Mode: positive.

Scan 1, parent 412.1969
strong (>30%): 377.1573 363.1440 [C19H23O7+ loss of CH7NO] 395.1692 317.1387 [C18H21O5+ loss of C2H9NO3] 345.1334 [C19H21O6+ loss of CH9NO2] 349.1655 [C19H25O6+ loss of CH5NO2] 303.1233 [C17H19O5+] 285.1125 [C17H17O4+] 299.1281 [C18H19O4+] 257.1178 335.1493 [C18H23O6+ loss of C2H7NO2] 377.2047 331.1542 [C19H23O5+ loss of CH7NO3] 359.1503 [C20H23O6+ loss of 2 H2O + NH3] 359.1854 229.1222 [C15H17O2+] 271.1334 [C17H19O3+] 289.1438 [C17H21O4+] 215.1066 [C14H15O2+] 275.1278 [C16H19O4+] 243.1023 317.1758 [C19H25O4+ loss of CH5NO4] 303.1600 [C18H23O4+]
medium (5-30%): 345.1703 299.1641 [C19H23O3+] 243.1382 [C16H19O2+] 211.1120 [C15H15O+] 363.1825
Call: C20H30NO8+; most likely C20H26O8 as [M+NH4]+. No structure assigned. Retention time: 7.0 min.

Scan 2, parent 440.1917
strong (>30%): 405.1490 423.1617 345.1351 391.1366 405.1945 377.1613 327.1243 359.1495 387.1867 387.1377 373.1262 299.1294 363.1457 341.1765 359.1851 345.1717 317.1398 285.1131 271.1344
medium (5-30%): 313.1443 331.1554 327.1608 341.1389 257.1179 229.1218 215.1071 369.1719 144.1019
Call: The ion is C21H30NO9+. Retention time: 6.0 min.

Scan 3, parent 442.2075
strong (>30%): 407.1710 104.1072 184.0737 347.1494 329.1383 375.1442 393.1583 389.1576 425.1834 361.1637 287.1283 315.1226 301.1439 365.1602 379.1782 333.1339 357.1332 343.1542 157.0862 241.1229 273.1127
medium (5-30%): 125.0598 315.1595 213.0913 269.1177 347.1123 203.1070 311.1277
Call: Precursor loses H2O + NH3 to 407.1710. Formula candidates: C21H32NO9+ (score 0.85, explains 71%). Under C21H32NO9+: main product ions: 407.1710 C21H27O8+, 375.1442 C20H23O7+, 365.1602 C19H25O7+, 357.1332 C20H21O6+, 347.1494 C19H23O6+, 347.1123 C18H19O7+, 343.1542 C20H23O5+, 333.1339 C18H21O6+, 329.1383 C19H21O5+, 315.1595 C19H23O4+, 315.1226 C18H19O5+, 311.1277 C19H19O4+, 301.1439 C18H21O4+, 241.1229 C16H17O2+, 213.0913 C14H13O2+, 203.1070 C13H15O2+, 157.0862 C8H13O3+, 125.0598 C7H9O2+. Retention time: 6.1 min.

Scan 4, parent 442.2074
strong (>30%): 407.1685 347.1494 [C19H23O6+ loss of C2H9NO3] 375.1441 [C20H23O7+ loss of CH9NO2] 393.1559 [C20H25O8+ loss of CH7NO] 361.1651 [C20H25O6+ loss of CH7NO3] 329.1388 [C19H21O5+] 425.1853 365.1602 [C19H25O7+ loss of C2H7NO2] 379.1787 389.1555 315.1230 [C18H19O5+] 287.1284 333.1336 [C18H21O6+] 301.1437 [C18H21O4+] 269.1176 347.1121 [C18H19O7+ loss of C3H13NO2] 227.1075 [C15H15O2+] 357.1338 [C20H21O6+ loss of CH11NO3] 215.1071 [C14H15O2+] 241.1225 [C16H17O2+] 273.1126 319.1180 297.1124 [C18H17O4+] 283.1330 [C18H19O3+] 379.1325 201.0918 [C13H13O2+] 389.1976 301.1073
Call: C21H32NO9+; most likely C21H28O9 as [M+NH4]+. No structure assigned. Retention time: 6.3 min.

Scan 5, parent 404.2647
strong (>30%): 228.1961 [C13H26NO2+] 175.1483 [C13H19+] 226.1805 [C13H24NO2+]
medium (5-30%): 193.1588 [C13H21O+] 83.0493 [C5H7O+] 372.2382 [C19H34NO6+ loss of CH4O] 95.0856 [C7H11+] 336.2173 [C19H30NO4+ loss of CH8O3] 109.1013 [C8H13+] 81.0338 [C5H5O+] 127.0391 [C6H7O3+] 211.1689 [C13H23O2+] 355.2119 [C19H31O6+ loss of CH7NO] 210.1857 [C13H24NO+] 319.1901 [C19H27O4+ loss of CH11NO3] 129.0548 [C6H9O3+] 354.2276 [C19H32NO5+ loss of CH6O2] 133.1013 [C10H13+] 81.0701 [C6H9+] 318.2069 [C19H28NO3+ loss of CH10O4] 119.0856 [C9H11+] 97.0286 [C5H5O2+] 97.1013 [C7H13+] 83.0858 [C6H11+] 111.0443 [C6H7O2+] 107.0858 [C8H11+] 93.0701 [C7H9+] 355.1410
Call: C20H38NO7+; most likely C20H37NO7 as [M+H]+. No structure assigned. Retention time: 6.8 min.

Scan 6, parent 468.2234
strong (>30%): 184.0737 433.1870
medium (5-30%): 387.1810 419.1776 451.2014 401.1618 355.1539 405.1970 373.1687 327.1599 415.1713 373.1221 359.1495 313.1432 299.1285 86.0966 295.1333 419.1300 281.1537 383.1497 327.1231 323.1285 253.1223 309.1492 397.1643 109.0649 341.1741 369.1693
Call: Precursor loses H2O + NH3 to 433.1870. Low-mass fragments fit 109.0649 C7H9O+, 86.0966 C5H12N+. Retention time: 6.6 min.

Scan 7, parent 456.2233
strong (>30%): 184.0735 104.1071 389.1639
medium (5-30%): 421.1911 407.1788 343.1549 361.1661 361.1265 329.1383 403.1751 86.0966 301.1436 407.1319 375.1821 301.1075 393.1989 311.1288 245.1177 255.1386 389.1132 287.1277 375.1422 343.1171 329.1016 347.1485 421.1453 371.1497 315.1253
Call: Low-mass fragments fit 104.1071 C5H14NO+, 86.0966 C5H12N+. Retention time: 6.7 min.

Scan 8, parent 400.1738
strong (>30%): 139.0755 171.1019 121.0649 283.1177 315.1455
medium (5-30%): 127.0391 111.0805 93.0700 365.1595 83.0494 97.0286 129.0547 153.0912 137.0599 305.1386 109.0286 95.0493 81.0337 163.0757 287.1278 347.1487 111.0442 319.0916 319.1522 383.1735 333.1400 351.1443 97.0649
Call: Formula candidates: C15H31NO9P+ (score 0.52, explains 100%); C20H27NNaO6+ (score 0.09, explains 100%). Under C15H31NO9P+: main product ions: 319.1522 C11H28O8P+, 283.1177 C14H19O6+, 171.1019 C9H15O3+, 163.0757 C10H11O2+, 153.0912 C9H13O2+, 139.0755 C8H11O2+, 137.0599 C8H9O2+, 129.0547 C6H9O3+, 127.0391 C6H7O3+, 121.0649 C8H9O+, 111.0805 C7H11O+, 111.0442 C6H7O2+, 109.0286 C6H5O2+, 97.0649 C6H9O+, 97.0286 C5H5O2+, 95.0493 C6H7O+, 93.0700 C7H9+, 83.0494 C5H7O+, 81.0337 C5H5O+. Retention time: 6.2 min.

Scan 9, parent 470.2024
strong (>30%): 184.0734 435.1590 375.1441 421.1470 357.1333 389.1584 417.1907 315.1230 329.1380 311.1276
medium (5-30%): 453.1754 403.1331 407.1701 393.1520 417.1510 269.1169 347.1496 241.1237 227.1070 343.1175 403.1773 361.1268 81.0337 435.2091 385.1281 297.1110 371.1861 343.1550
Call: Precursor loses NH3 to 453.1754. Low-mass fragments fit 81.0337 C5H5O+. Retention time: 6.1 min.

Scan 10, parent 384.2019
strong (>30%): 117.0912 [C6H13O2+] 175.1331 [C9H19O3+] 367.2695
medium (5-30%): 233.1749 [C12H25O4+] 349.1661 [C19H25O6+ loss of H2O + NH3] 367.1763 [C19H27O7+ loss of NH3] 115.0754 [C6H11O2+] 349.1282 303.1598 [C18H23O4+ loss of CH7NO3] 331.1546 [C19H23O5+ loss of 2 H2O + NH3] 335.1499 [C18H23O6+ loss of CH7NO] 321.1705 [C18H25O5+ loss of CH5NO2] 367.1388 335.1128 321.1339 [C17H21O6+ loss of C2H9NO] 289.1079 [C16H17O5+ loss of C3H13NO2] 289.1439 [C17H21O4+ loss of C2H9NO3] 271.1333 [C17H19O3+] 317.1398 251.1852
weak (<5%): 307.1178 [C16H19O6+ loss of C3H11NO] 317.1026 243.1382 [C16H19O2+] 99.0805 [C6H11O+] 193.1438 [C9H21O4+] 229.1225 247.0966
Call: C19H30NO7+; most likely C19H26O7 as [M+NH4]+. No structure assigned. Retention time: 6.2 min.

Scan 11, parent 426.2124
strong (>30%): 391.1771 409.1925 331.1549 [C19H23O5+ loss of C2H9NO3] 377.1629 359.1502 [C20H23O6+ loss of CH9NO2] 363.1822 345.1711 [C20H25O5+ loss of CH7NO3] 373.1656 [C21H25O6+ loss of 2 H2O + NH3] 313.1446 [C19H21O4+] 317.1393 [C18H21O5+] 285.1491 [C18H21O3+] 409.1479 271.1335 303.1602 [C18H23O4+] 243.1392 [C16H19O2+] 391.1370 349.1667
medium (5-30%): 377.1162 299.1289 [C18H19O4+] 229.1223 [C15H17O2+] 215.1071 [C14H15O2+] 303.1235 341.1389 [C20H21O5+ loss of CH11NO3] 317.1765 257.1172 327.1597 [C20H23O4+ loss of CH9NO4] 267.1384 [C18H19O2+] 335.1494 [C18H23O6+ loss of C3H9NO2]
Call: C21H32NO8+; most likely C21H28O8 as [M+NH4]+. No structure assigned. Retention time: 6.7 min.

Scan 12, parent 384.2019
strong (>30%): 117.0911 [C6H13O2+] 175.1331 [C9H19O3+] 367.2694
medium (5-30%): 349.1656 [C19H25O6+ loss of H2O + NH3] 233.1749 [C12H25O4+] 367.1765 [C19H27O7+ loss of NH3] 303.1593 [C18H23O4+ loss of CH7NO3] 115.0755 [C6H11O2+] 331.1546 [C19H23O5+ loss of 2 H2O + NH3] 349.1282 367.1385 289.1077 [C16H17O5+ loss of C3H13NO2]
weak (<5%): 251.1854 289.1438 [C17H21O4+ loss of C2H9NO3] 317.1393 [C18H21O5+ loss of CH9NO2] 335.1130 321.1703 [C18H25O5+ loss of CH5NO2] 335.1499 [C18H23O6+ loss of CH7NO] 99.0805 [C6H11O+] 321.1339 [C17H21O6+ loss of C2H9NO] 271.1320
Call: C19H30NO7+; most likely C19H26O7 as [M+NH4]+. No structure assigned. Retention time: 6.1 min.

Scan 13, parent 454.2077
strong (>30%): 419.1673 405.1566 391.1759 [C21H27O7+ loss of CH5NO2] 359.1491 [C20H23O6+ loss of C2H9NO3] 437.1834 401.1567 313.1438 [C19H21O4+] 377.1626 341.1382 [C20H21O5+] 373.1649 [C21H25O6+ loss of CH7NO3] 387.1444 [C21H23O7+ loss of CH9NO2]
medium (5-30%): 299.1289 295.1333 [C19H19O3+] 341.1756 [C21H25O4+] 327.1233 [C19H19O5+] 331.1545 [C19H23O5+] 401.1993 419.2083 285.1127 184.0735 [C9H12O4+•] 255.1384 [C17H19O2+] 107.0857 [C8H11+] 239.1072 [C16H15O2+] 373.2032 253.1227 355.1542 [C21H23O5+ loss of CH9NO4] 123.0806 [C8H11O+] 281.1178
Call: C22H32NO9+; most likely C22H28O9 as [M+NH4]+. No structure assigned. Retention time: 6.2 min.

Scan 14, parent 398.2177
strong (>30%): 381.1539 363.1434 363.1816 [C20H27O6+ loss of H2O + NH3] 349.1284 303.1232 [C17H19O5+ loss of C3H13NO2] 321.1335 [C17H21O6+ loss of C3H11NO] 331.1175 335.1490 [C18H23O6+ loss of C2H9NO] 303.1595 [C18H23O4+ loss of C2H9NO3] 275.1280 345.1698 [C20H25O5+ loss of 2 H2O + NH3] 285.1485 [C18H21O3+] 317.1747 [C19H25O4+ loss of CH7NO3] 229.1231 285.1126 [C17H17O4+] 321.1702 [C18H25O5+ loss of C2H7NO2] 331.1545 [C19H23O5+ loss of CH9NO2] 257.1175 381.1944 289.1392 349.1654 [C19H25O6+ loss of CH7NO] 317.1389 [C18H21O5+ loss of C2H11NO2] 289.1079 271.1331 [C17H19O3+] 243.1024 261.1128 215.1073 [C14H15O2+] 243.1378
Call: C20H32NO7+; most likely C20H28O7 as [M+NH4]+. No structure assigned. Retention time: 6.7 min.

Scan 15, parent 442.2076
strong (>30%): 407.1692 347.1493 [C19H23O6+ loss of C2H9NO3] 393.1564 375.1440 [C20H23O7+ loss of CH9NO2] 361.1649 [C20H25O6+ loss of CH7NO3] 389.1562 301.1438 [C18H21O4+] 329.1387 [C19H21O5+] 287.1281 315.1230 [C18H19O5+] 365.1602 [C19H25O7+ loss of C2H7NO2] 333.1337 [C18H21O6+] 425.1825 379.1759 [C20H27O7+ loss of CH5NO2] 269.1174 357.1334 [C20H21O6+ loss of CH11NO3] 255.1018 319.1544 [C18H23O5+] 407.2106 259.1326 [C16H19O3+] 347.1121 [C18H19O7+ loss of C3H13NO2] 343.1539 [C20H23O5+ loss of CH9NO4] 215.1066 [C14H15O2+] 227.1069 [C15H15O2+] 283.1336 [C18H19O3+] 259.0973 305.1391 [C17H21O5+] 389.1981
Call: C21H32NO9+; most likely C21H28O9 as [M+NH4]+. No structure assigned. Retention time: 6.5 min.

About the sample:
Source given for the study: Ocean Environmental Samples
Instrument: Q Exactive
Method: Q Exactive
Dataset: 220420 EcoHABMBARI0421 EnvMetabOrbi
